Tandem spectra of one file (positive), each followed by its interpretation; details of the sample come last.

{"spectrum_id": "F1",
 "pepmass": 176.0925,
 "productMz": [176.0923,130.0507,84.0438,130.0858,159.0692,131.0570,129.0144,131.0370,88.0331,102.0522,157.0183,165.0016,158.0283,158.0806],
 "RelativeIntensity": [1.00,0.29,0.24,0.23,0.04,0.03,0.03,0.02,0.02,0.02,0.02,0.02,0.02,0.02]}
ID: Likely Poly(gamma-ethyl L-glutamate), CCOC(=O)CCC(N)C(=O)O (C7H13NO4, [M+H]+). Likely class: Carboxylic acids and derivatives. Confidence 0.74. Observed at 0.3 min.
Chance of each structure for C7H13NO4 [M+H]+: 74% Poly(gamma-ethyl L-glutamate), CCOC(=O)CCC(N)C(=O)O | 26% not listed
Fragment ions: m/z 84.0438 C4H6NO+ (C3H8O3 lost) | m/z 130.0507 C5H8NO3+ (C2H6O lost) | m/z 130.0858 C6H12NO2+ (CH2O2 lost) | m/z 158.0806 C7H12NO3+ (H2O lost) | m/z 176.0923 precursor

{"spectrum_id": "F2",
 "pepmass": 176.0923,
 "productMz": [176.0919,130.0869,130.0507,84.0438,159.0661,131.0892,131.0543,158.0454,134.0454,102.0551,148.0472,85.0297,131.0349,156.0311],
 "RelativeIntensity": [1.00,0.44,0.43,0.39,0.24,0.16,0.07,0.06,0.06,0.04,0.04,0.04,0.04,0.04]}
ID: Tentatively Poly(gamma-ethyl L-glutamate), CCOC(=O)CCC(N)C(=O)O (C7H13NO4, [M+H]+). Confidence 0.66. Observed at 0.4 min.
Chance of each structure for C7H13NO4 [M+H]+: 66% Poly(gamma-ethyl L-glutamate), CCOC(=O)CCC(N)C(=O)O | 34% not listed
Fragment ions: m/z 84.0438 C4H6NO+ (C3H8O3 lost) | m/z 85.0297 C4H5O2+ (C3H9NO2 lost) | m/z 102.0551 C4H8NO2+ (C3H6O2 lost) | m/z 130.0507 C5H8NO3+ (C2H6O lost) | m/z 130.0869 C6H12NO2+ (CH2O2 lost) | m/z 131.0349 C5H7O4+ (C2H7N lost) | m/z 134.0454 C4H8NO4+ (C3H6 lost) | m/z 159.0661 C7H11O4+ (NH3 lost) | m/z 176.0919 precursor

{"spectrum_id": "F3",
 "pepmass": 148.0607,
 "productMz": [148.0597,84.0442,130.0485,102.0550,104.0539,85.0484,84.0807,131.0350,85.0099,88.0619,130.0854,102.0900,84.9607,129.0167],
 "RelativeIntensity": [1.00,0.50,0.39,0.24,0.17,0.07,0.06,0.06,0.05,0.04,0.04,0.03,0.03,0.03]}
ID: Likely glutamic acid, NC(CCC(=O)O)C(=O)O (C5H9NO4, [M+H]+). Likely class: Carboxylic acids and derivatives. This scan alone may not settle the call. Confidence 0.88. Observed at 0.4 min.
Chance of each structure for C5H9NO4 [M+H]+: 88% glutamic acid, NC(CCC(=O)O)C(=O)O | 12% not listed
Fragment ions: m/z 84.0442 C4H6NO+ (CH2O2 + H2O lost) | m/z 102.0550 C4H8NO2+ (CH2O2 lost) | m/z 131.0350 C5H7O4+ (NH3 lost) | m/z 148.0597 precursor

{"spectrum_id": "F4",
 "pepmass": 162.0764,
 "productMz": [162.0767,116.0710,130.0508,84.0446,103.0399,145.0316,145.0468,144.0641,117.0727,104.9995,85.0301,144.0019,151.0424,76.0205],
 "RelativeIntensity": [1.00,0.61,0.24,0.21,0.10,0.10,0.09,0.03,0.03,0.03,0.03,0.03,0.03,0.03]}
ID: Likely Glutamic acid gamma methyl ester, COC(=O)CCC(N)C(=O)O (C6H11NO4, [M+H]+). This scan alone may not settle the call. Confidence 0.80. Observed at 0.4 min.
Chance of each structure for C6H11NO4 [M+H]+: 80% Glutamic acid gamma methyl ester, COC(=O)CCC(N)C(=O)O | 20% not listed
Fragment ions: m/z 84.0446 C4H6NO+ (C2H6O3 lost) | m/z 103.0399 C4H7O3+ (C2H5NO lost) | m/z 116.0710 C5H10NO2+ (CH2O2 lost) | m/z 130.0508 C5H8NO3+ (CH4O lost) | m/z 162.0767 precursor

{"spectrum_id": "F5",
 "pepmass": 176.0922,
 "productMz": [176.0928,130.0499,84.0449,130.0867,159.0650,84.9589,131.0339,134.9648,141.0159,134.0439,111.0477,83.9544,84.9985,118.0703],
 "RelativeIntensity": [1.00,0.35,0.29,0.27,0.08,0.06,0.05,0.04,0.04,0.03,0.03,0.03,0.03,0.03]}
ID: Likely Poly(gamma-ethyl L-glutamate), CCOC(=O)CCC(N)C(=O)O (C7H13NO4, [M+H]+). Likely class: Carboxylic acids and derivatives. Confidence 0.72. Observed at 0.4 min.
Chance of each structure for C7H13NO4 [M+H]+: 72% Poly(gamma-ethyl L-glutamate), CCOC(=O)CCC(N)C(=O)O | 28% not listed
Fragment ions: m/z 84.0449 C4H6NO+ (C3H8O3 lost) | m/z 130.0499 C5H8NO3+ (C2H6O lost) | m/z 130.0867 C6H12NO2+ (CH2O2 lost) | m/z 131.0339 C5H7O4+ (C2H7N lost) | m/z 134.0439 C4H8NO4+ (C3H6 lost) | m/z 159.0650 C7H11O4+ (NH3 lost) | m/z 176.0928 precursor

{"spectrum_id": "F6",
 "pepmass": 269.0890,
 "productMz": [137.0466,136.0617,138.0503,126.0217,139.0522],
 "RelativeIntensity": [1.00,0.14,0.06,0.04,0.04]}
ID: Likely Inosine, O=c1nc[nH]c2c1ncn2C1OC(CO)C(O)C1O (C10H12N4O5, [M+H]+). Likely class: Purine nucleosides. Confidence 0.88. Observed at 0.4 min.
Chance of each structure for C10H12N4O5 [M+H]+: 88% Inosine, O=c1nc[nH]c2c1ncn2C1OC(CO)C(O)C1O | 12% not listed
Fragment ions: m/z 136.0617 C4H10NO4+ | m/z 137.0466 C5H5N4O+ (piece *n1cnc2c(=O)nc[nH]c21)

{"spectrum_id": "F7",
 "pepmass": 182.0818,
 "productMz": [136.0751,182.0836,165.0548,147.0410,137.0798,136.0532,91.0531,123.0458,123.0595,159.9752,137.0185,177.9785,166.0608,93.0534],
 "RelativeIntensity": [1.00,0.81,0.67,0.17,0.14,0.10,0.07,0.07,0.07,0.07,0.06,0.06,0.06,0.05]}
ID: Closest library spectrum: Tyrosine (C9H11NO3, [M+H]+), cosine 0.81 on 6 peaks; too weak to name it. Tentative formulas, best first: C9H12NO3+, score 0.89. If right, neutral C9H11NO3, [M+H]+. Assuming C9H12NO3+: peaks explained: 165.0548 C9H9O3+, 136.0751 C8H10NO+. Precursor loses NH3 to 165.0548. Observed at 0.4 min.

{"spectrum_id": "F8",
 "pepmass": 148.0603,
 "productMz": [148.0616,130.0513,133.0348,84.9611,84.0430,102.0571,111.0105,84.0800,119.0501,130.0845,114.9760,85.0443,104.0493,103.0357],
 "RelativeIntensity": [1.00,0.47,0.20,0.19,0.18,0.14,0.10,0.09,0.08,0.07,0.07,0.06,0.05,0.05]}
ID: Composition C5H10NO4+; not identified further. This scan alone may not settle the call. Observed at 0.4 min.

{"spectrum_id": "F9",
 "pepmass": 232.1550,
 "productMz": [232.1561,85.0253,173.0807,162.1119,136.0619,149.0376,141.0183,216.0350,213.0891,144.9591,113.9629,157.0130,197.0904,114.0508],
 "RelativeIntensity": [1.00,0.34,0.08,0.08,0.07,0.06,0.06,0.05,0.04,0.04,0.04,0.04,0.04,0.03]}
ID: Best ion formula, uncertain: C11H22NO4+. Observed at 0.4 min.

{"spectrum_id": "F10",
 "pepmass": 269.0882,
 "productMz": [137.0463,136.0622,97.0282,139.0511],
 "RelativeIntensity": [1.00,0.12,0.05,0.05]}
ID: Likely Inosine, O=c1nc[nH]c2c1ncn2C1OC(CO)C(O)C1O (C10H12N4O5, [M+H]+). Confidence 0.88. Observed at 0.4 min.
Chance of each structure for C10H12N4O5 [M+H]+: 88% Inosine, O=c1nc[nH]c2c1ncn2C1OC(CO)C(O)C1O | 12% not listed
Fragment ions: m/z 97.0282 C5H5O2+ | m/z 136.0622 C7H8N2O+• | m/z 137.0463 C5H5N4O+ (piece *n1cnc2c(=O)nc[nH]c21)

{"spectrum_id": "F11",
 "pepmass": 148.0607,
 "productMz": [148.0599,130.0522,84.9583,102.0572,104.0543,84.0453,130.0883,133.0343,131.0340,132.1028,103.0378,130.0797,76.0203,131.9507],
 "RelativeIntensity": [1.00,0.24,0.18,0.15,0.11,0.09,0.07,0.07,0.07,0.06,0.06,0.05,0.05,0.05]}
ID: C5H10NO4+; most likely C5H9NO4 as [M+H]+. No structure assigned. Observed at 0.4 min.

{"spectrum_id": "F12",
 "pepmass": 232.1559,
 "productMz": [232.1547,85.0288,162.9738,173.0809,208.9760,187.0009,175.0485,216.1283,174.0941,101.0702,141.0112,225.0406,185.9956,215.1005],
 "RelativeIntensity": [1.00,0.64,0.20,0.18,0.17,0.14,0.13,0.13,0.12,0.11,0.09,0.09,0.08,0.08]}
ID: Composition C11H22NO4+; not identified further. This scan alone may not settle the call. Observed at 0.4 min.

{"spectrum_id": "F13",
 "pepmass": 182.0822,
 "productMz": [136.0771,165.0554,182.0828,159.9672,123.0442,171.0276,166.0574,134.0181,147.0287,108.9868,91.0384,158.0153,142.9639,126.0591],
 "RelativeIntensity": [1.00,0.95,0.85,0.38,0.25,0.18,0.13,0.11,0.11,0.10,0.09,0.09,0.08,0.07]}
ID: Precursor loses NH3 to 165.0554, CH2O2 to 136.0771. Fragments with one fitting formula: 136.0771 C8H10NO+, 91.0384 C3H7O3+. Observed at 0.4 min.

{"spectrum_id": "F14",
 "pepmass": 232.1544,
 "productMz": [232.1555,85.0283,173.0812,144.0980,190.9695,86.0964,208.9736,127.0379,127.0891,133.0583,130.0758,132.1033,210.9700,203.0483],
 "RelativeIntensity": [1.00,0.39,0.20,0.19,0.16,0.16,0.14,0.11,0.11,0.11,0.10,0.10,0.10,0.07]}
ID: Composition C11H22NO4+; not identified further. Observed at 0.4 min.

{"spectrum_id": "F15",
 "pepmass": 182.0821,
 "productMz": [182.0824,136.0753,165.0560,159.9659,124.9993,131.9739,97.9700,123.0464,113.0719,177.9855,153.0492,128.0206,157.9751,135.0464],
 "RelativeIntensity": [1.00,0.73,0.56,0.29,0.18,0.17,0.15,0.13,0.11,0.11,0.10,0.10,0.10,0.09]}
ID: C9H12NO3+; most likely C9H11NO3 as [M+H]+. No structure assigned. Observed at 0.5 min.

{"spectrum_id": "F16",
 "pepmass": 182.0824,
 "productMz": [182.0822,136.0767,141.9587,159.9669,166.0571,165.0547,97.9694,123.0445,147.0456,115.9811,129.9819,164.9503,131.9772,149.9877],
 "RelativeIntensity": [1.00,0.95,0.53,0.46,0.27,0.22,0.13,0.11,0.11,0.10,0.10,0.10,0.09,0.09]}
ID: Tyrosine, NC(Cc1ccc(O)cc1)C(=O)O; C9H11NO3, [M+H]+. No standard was run. Observed at 0.5 min.

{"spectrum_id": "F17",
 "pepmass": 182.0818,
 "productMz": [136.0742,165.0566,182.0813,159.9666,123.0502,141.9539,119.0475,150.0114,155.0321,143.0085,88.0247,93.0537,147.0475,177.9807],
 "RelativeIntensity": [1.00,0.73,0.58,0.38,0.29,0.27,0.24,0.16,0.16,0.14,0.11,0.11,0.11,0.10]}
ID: Composition C9H12NO3+; not identified further. Observed at 0.5 min.

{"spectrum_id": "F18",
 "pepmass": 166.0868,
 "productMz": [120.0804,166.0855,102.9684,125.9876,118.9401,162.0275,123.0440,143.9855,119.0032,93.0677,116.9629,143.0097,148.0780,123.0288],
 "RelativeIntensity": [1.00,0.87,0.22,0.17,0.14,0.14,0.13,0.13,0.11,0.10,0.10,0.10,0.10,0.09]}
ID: C9H12NO2+; most likely C9H11NO2 as [M+H]+. No structure assigned. Confidence 0.88. Observed at 0.5 min.
Fragment ions: m/z 120.0804 C8H10N+ (CH2O2 lost) | m/z 123.0440 C7H7O2+ (C2H5N lost) | m/z 166.0855 precursor

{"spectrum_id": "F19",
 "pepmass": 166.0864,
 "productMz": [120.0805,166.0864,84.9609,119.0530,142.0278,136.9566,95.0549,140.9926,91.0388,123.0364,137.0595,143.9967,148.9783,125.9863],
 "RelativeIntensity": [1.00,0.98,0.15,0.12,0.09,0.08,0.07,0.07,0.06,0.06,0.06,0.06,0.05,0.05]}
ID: C9H12NO2+; most likely C9H11NO2 as [M+H]+. No structure assigned. Confidence 0.89. Observed at 0.5 min.
Chance of each structure: 13% Phenylalanine, NC(Cc1ccccc1)C(=O)O as [M+H]+ | 6% Cinnamic acid, O=C(O)C=Cc1ccccc1 as [M+NH4]+ | 81% not listed
Fragment ions: m/z 120.0805 C8H10N+ (CH2O2 lost) | m/z 137.0595 C8H9O2+ (CH3N lost) | m/z 166.0864 precursor

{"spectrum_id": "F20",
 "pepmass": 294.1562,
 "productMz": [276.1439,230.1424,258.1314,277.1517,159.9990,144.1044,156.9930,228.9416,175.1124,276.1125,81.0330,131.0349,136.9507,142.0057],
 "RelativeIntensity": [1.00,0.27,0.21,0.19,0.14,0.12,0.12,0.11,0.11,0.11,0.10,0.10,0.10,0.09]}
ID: C12H24NO7+; most likely C12H23NO7 as [M+H]+. No structure assigned. This scan alone may not settle the call. Confidence 0.75. Observed at 0.5 min.
Fragment ions: m/z 81.0330 C5H5O+ | m/z 131.0349 C5H7O4+ | m/z 276.1439 C12H22NO6+ (H2O lost)

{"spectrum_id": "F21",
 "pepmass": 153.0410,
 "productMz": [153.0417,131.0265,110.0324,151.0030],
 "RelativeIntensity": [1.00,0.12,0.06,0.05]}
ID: Best ion formula, uncertain: C5H5N4O2+. Observed at 0.5 min.

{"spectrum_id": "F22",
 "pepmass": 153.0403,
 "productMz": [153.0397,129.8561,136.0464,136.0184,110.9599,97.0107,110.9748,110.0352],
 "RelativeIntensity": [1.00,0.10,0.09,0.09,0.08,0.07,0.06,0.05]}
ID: Best ion formula, uncertain: C5H5N4O2+. Observed at 0.6 min.

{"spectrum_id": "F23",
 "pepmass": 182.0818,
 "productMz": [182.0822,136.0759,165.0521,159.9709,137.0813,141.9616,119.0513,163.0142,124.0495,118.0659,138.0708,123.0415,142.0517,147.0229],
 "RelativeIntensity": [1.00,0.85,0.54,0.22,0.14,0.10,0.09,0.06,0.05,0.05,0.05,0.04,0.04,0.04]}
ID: Composition C9H12NO3+; not identified further. This scan alone may not settle the call. Observed at 0.6 min.

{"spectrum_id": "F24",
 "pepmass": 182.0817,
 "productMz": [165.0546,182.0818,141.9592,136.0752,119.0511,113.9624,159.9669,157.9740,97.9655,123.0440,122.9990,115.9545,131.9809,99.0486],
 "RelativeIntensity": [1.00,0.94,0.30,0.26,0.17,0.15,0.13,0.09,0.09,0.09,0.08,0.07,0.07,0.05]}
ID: Likely Tyrosine, NC(Cc1ccc(O)cc1)C(=O)O (C9H11NO3, [M+H]+). This scan alone may not settle the call. Confidence 0.76. Observed at 0.6 min.
Chance of each structure for C9H11NO3 [M+H]+: 76% Tyrosine, NC(Cc1ccc(O)cc1)C(=O)O | 24% not listed
Fragment ions: m/z 123.0440 C7H7O2+ (C2H5NO lost) | m/z 136.0752 C8H10NO+ tyrosine immonium | m/z 165.0546 C9H9O3+ (NH3 lost) | m/z 182.0818 precursor

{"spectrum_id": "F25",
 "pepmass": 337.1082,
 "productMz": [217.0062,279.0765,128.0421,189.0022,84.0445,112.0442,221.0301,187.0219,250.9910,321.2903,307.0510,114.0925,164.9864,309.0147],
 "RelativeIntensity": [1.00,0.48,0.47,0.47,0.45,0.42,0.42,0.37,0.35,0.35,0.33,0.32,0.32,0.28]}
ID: Fragments with one fitting formula: 114.0925 C6H12NO+, 84.0445 C4H6NO+. Observed at 0.6 min.

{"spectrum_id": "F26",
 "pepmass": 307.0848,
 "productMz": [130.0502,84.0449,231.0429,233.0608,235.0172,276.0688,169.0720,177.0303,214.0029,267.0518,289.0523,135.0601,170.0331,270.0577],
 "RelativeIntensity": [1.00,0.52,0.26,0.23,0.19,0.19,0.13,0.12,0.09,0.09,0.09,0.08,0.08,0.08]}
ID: Fragments with one fitting formula: 84.0449 C4H6NO+. Observed at 0.6 min.

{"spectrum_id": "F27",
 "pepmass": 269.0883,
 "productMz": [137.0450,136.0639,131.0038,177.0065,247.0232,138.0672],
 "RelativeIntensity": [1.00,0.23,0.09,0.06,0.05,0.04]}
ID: Likely Inosine, O=c1nc[nH]c2c1ncn2C1OC(CO)C(O)C1O (C10H12N4O5, [M+H]+). Confidence 0.88. Observed at 0.7 min.
Chance of each structure for C10H12N4O5 [M+H]+: 88% Inosine, O=c1nc[nH]c2c1ncn2C1OC(CO)C(O)C1O | 12% not listed
Fragment ions: m/z 136.0639 C7H8N2O+•

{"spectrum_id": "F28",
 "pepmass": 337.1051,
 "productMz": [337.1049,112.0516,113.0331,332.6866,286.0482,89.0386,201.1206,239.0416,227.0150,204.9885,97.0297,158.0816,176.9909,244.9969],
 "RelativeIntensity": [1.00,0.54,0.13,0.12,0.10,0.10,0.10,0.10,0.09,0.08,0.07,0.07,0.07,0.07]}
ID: Fragments with one fitting formula: 97.0297 C5H5O2+, 89.0386 C7H5+. Observed at 0.7 min.

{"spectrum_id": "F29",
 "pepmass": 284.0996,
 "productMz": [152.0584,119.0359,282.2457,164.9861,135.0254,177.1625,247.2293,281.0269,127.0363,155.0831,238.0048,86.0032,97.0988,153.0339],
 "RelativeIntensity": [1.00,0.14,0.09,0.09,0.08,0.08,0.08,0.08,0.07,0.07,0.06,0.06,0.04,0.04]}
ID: C10H14N5O5+; most likely C10H13N5O5 as [M+H]+. No structure assigned. This scan alone may not settle the call. Confidence 0.74. Observed at 0.7 min.
Fragment ions: m/z 119.0359 C5H3N4+ | m/z 152.0584 C7H8N2O2+•

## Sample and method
Organism or sample type: Mus musculus
MS platform: Bruker impact HD (Q-TOF)
Preparation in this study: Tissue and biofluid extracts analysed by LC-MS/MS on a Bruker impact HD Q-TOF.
Run details: material: fetal liver; time: embryonic day 17.5; treatment: saline (vehicle control)
Project: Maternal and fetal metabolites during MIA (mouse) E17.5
Keywords: Microbiome, pregnancy, fetomaternal
